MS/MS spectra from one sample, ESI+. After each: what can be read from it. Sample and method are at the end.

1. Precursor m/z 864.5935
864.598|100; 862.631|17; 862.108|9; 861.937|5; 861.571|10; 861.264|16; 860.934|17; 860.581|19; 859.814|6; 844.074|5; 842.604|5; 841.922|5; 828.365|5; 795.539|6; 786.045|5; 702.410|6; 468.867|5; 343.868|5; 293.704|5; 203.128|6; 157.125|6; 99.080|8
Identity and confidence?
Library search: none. No formula scored well. Small ions: 99.080 C6H11O+. Retention time: 9.9 min.

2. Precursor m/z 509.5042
509.506|85 (C32H65N2O2+ (precursor)); 507.327|3; 507.299|4; 331.267|3; 327.348|3; 311.295|4; 310.313|13; 299.303|11; 283.284|12; 283.254|2; 282.279|100 (C18H36NO+); 281.291|5; 272.278|6; 271.275|17 (C16H35N2O+); 257.119|3; 255.252|15; 254.247|88 (C16H32NO+); 253.262|16; 226.222|4; 216.180|2; 165.003|2; 157.027|2
What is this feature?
[M+H]+ of C32H64N2O2; a weak lead is N-[2-(tetradecanoylamino)ethyl]hexadecanamide, CCCCCCCCCCCCCCCC(=O)NCCNC(=O)CCCCCCCCCCCCC or something close to it. A better scan would help confirm this. Confidence 0.61. Retention time: 9.7 min.
Candidates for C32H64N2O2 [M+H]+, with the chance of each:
  61% N-[2-(tetradecanoylamino)ethyl]hexadecanamide, CCCCCCCCCCCCCCCC(=O)NCCNC(=O)CCCCCCCCCCCCC
  39% not listed

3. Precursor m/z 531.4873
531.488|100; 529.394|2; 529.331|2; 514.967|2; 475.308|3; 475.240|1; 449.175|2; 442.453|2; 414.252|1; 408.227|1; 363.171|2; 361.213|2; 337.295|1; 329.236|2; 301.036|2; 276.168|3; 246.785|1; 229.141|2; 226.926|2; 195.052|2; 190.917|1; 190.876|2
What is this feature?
Best ion formula, uncertain: C32H64N2NaO2+. Another ion of the same compound would help confirm this. Retention time: 9.7 min.

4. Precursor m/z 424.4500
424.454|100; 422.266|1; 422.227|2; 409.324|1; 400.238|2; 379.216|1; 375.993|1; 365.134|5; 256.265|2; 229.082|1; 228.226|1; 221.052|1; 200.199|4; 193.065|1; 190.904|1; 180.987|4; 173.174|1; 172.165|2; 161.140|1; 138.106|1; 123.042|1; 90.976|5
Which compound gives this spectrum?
Best ion formula, uncertain: C28H58NO+. A better scan would help confirm this. Retention time: 10.0 min.

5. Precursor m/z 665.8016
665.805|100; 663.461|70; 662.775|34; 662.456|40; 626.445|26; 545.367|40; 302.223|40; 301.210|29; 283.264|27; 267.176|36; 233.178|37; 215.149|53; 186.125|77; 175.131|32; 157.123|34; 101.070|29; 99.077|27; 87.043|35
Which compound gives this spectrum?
Likely inorganic or metal-containing ion. A better scan would help confirm this. Confidence 0.75. Retention time: 9.9 min.

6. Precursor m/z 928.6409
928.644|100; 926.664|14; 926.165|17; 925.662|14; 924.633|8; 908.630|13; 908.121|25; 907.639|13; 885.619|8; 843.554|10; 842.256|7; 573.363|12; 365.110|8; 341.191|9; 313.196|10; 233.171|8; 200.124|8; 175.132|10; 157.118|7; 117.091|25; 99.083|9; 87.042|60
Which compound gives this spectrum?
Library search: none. No formula scored well. Losses from the precursor: HF to 908.630. Small ions: 117.091 C6H13O2+. Retention time: 9.7 min.

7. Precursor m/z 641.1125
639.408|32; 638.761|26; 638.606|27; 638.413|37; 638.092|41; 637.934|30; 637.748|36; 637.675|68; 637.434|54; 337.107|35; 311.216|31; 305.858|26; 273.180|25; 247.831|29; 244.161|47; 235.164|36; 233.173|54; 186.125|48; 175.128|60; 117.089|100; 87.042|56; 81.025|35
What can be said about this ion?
Best ion formula, uncertain: C30H25O16+. A better scan would help confirm this. Much of the strong signal is not assigned to this ion. Retention time: 9.8 min.

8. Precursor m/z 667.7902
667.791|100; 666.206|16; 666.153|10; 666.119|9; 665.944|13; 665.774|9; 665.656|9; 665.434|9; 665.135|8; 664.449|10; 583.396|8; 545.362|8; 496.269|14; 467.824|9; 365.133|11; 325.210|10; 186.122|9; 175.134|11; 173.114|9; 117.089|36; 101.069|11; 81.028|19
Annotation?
Likely inorganic or metal-containing ion. A better scan would help confirm this. Confidence 0.77. Retention time: 9.9 min.

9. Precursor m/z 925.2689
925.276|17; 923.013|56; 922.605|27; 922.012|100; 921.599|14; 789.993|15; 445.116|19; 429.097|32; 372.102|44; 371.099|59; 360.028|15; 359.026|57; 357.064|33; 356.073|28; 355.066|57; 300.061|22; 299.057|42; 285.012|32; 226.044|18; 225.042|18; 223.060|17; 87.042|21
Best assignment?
Likely siloxane background ion. Confidence 0.95. Retention time: 9.9 min.

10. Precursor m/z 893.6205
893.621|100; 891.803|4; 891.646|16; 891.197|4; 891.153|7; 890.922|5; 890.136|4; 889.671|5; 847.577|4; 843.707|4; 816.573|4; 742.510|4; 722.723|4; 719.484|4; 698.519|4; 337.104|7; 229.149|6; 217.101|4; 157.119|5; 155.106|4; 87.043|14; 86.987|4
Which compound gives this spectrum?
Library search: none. No formula scored well. Losses from the precursor: C2H6O to 847.577. Small ions: 87.043 C4H7O2+. Retention time: 10.1 min.

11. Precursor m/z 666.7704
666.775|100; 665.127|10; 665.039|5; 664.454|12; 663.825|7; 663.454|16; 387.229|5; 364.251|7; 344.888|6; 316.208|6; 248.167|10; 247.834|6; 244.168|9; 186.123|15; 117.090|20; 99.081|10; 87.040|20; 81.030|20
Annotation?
Likely inorganic or metal-containing ion. A better scan would help confirm this. Confidence 0.62. Retention time: 10.1 min.

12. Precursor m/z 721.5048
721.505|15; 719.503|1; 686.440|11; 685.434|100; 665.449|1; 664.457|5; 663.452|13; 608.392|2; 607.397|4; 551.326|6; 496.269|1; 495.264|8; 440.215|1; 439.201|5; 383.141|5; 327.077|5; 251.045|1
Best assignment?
Best ion formula, uncertain: C44H70N2O4P+. Another ion of the same compound would help confirm this. Much of the strong signal is not assigned to this ion. Retention time: 10.3 min.

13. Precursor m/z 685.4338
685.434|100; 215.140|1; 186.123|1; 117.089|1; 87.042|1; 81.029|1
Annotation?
Composition C42H63NaO4P+; not identified further. Another ion of the same compound would help confirm this. Retention time: 10.3 min.

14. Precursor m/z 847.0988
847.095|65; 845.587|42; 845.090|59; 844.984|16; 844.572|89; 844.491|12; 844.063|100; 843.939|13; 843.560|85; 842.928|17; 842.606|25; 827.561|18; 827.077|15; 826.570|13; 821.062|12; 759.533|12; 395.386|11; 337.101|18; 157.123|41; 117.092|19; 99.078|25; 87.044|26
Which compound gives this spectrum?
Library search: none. No formula scored well. Small ions: 117.092 C6H13O2+, 87.044 C4H7O2+. Retention time: 9.8 min.

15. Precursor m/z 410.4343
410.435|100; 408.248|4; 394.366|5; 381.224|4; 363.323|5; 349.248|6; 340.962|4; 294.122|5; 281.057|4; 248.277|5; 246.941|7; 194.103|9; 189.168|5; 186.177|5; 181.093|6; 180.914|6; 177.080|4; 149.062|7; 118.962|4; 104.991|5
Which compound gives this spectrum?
Best ion formula, uncertain: C27H56NO+. A better scan would help confirm this. Retention time: 9.7 min.

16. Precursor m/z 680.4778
678.410|11; 677.408|17; 665.453|10 (C41H64NO4P+•); 664.457|52; 663.453|100 (C42H64O4P+ loss of NH3); 608.394|15; 607.390|40 (C38H56O4P+ loss of C4H11N); 553.328|4; 552.334|17 (C34H49O4P+•); 551.327|52 (C34H48O4P+); 496.272|16 (C30H41O4P+•); 495.265|66 (C30H40O4P+); 440.203|14; 439.201|38 (C26H32O4P+); 383.140|20 (C22H24O4P+); 366.138|6; 365.135|30; 337.104|19; 327.076|18 (C18H16O4P+); 251.044|6; 117.089|9; 87.042|8
What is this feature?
Likely Tris(2,4-di-tert-butylphenyl)phosphate, CC(C)(C)c1ccc(OP(=O)(Oc2ccc(C(C)(C)C)cc2C(C)(C)C)Oc2ccc(C(C)(C)C)cc2C(C)(C)C)c(C(C)(C)C)c1 (C42H63O4P, [M+NH4]+). Confidence 0.77. Retention time: 10.3 min.
Candidates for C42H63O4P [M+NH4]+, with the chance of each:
  77% Tris(2,4-di-tert-butylphenyl)phosphate, CC(C)(C)c1ccc(OP(=O)(Oc2ccc(C(C)(C)C)cc2C(C)(C)C)Oc2ccc(C(C)(C)C)cc2C(C)(C)C)c(C(C)(C)C)c1
  23% not listed

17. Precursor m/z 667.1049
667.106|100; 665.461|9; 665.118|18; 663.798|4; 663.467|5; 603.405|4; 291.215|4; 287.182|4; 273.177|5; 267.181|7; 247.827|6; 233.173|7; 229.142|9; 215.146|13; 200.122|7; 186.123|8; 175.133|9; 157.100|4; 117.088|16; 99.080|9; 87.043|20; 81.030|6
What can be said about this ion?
Likely inorganic or metal-containing ion. A better scan would help confirm this. Confidence 0.78. Retention time: 10.1 min.

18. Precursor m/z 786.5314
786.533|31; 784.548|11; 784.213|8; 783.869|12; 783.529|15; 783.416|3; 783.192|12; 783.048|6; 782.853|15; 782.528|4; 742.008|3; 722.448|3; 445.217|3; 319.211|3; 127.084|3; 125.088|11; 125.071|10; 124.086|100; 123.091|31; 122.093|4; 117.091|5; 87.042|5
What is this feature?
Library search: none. No formula scored well. Small ions: 125.071 C6H9N2O+, 123.091 C7H11N2+. Retention time: 10.3 min.

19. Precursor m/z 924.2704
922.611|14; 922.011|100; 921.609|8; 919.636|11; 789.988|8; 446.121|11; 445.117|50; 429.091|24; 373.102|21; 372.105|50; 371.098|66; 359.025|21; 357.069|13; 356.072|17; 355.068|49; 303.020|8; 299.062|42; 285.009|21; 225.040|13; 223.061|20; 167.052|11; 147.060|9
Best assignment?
Likely siloxane background ion. A better scan would help confirm this. Confidence 0.93. Retention time: 9.9 min.

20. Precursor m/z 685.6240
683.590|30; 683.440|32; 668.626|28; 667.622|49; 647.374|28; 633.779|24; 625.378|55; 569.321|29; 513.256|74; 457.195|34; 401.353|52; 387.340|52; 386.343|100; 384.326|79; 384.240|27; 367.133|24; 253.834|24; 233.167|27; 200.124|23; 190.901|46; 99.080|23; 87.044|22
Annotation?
Best ion formula, uncertain: C44H81N2O3+. Retention time: 9.6 min.

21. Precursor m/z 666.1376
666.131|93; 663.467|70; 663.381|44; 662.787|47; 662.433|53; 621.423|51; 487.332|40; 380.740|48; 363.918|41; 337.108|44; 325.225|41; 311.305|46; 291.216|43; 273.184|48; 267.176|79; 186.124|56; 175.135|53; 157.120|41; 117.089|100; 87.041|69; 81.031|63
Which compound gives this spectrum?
Likely inorganic or metal-containing ion. A better scan would help confirm this. Confidence 0.76. Retention time: 10.0 min.

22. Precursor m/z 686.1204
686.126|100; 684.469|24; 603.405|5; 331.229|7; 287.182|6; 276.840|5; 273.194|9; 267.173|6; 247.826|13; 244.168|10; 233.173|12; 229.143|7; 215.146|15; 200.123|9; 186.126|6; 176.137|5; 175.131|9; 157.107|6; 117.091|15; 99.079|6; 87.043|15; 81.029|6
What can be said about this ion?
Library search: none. No formula scored well. Small ions: 157.107 C6H13N4O+, 117.091 C6H13O2+. Retention time: 10.2 min.

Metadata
Instrument: maXis
Run type: pooled QC
Title: Danone fermentation study
